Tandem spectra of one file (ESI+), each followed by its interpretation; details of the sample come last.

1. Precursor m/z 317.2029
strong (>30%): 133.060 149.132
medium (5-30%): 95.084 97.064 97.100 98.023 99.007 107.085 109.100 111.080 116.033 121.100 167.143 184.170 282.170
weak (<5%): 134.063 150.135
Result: Candidate ion formulas, none certain: C15H29N2O5+ (score 0.12, explains 94%). By mass alone: 97.100 C7H13+. RT 7.0 min.

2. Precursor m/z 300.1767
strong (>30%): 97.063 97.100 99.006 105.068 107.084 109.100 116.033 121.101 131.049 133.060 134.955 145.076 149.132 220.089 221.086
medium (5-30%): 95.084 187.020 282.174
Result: Ion formula probably C15H26NO5+. This scan alone may not settle the call. RT 7.0 min.

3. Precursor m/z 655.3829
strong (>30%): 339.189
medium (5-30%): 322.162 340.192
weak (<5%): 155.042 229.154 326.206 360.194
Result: Ion formula probably C30H56N4NaO10+. Another ion of the same compound would help confirm this. RT 7.1 min.

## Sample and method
Species: Photorhabdus or Xenorhabdus
MS platform: impact
Preparation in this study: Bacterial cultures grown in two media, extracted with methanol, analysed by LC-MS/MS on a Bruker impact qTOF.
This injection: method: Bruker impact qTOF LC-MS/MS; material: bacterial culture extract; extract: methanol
Project: PhotoXeno Thai screen
MassIVE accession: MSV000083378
